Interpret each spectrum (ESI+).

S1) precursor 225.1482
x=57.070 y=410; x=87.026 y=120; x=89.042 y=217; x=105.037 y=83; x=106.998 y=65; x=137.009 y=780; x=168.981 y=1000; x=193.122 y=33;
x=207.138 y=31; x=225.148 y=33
Composition C13H21O3+; not identified further. This scan alone may not settle the call. Eluted at 16.7 min.

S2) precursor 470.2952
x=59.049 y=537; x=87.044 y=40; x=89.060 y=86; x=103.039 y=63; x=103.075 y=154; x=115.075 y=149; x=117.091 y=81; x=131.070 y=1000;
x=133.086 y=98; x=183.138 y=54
C21H44NO10+; most likely C21H40O10 as [M+NH4]+. No structure assigned. Eluted at 16.6 min.
Assigned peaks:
  59.049 C3H7O+
  87.044 C4H7O2+
  89.060 C4H9O2+
  103.039 C4H7O3+
  103.075 C5H11O2+
  115.075 C6H11O2+
  117.091 C6H13O2+
  131.070 C6H11O3+
  133.086 C6H13O3+
  183.138 C11H19O2+

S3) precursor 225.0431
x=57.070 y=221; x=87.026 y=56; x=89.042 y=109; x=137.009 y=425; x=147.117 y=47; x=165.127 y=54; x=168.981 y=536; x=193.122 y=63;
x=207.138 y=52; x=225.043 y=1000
Best ion formula, uncertain: C8H17OS3+. Eluted at 16.6 min.
Assigned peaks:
  57.070 C4H9+
  87.026 C4H7S+
  89.042 C4H9S+
  137.009 C4H9OS2+ loss of C4H8S
  168.981 C4H9OS3+ loss of C4H8
  225.043 C8H17OS3+ (precursor)
Structure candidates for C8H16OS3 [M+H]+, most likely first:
  7% CC1(C)CS(=O)CC(C)(C)SS1 (in silico)
  5% Foetisulfide A, CCC(C)SSCC=C[S+](C)[O-]
  88% not listed

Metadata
Mass spectrometer: Q Exactive HF
Method: LC-HRMS Q Exactive HF, positive mode
Extract: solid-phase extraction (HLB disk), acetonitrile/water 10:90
Setting: river, Luxembourg monitoring
Material: river surface water
Data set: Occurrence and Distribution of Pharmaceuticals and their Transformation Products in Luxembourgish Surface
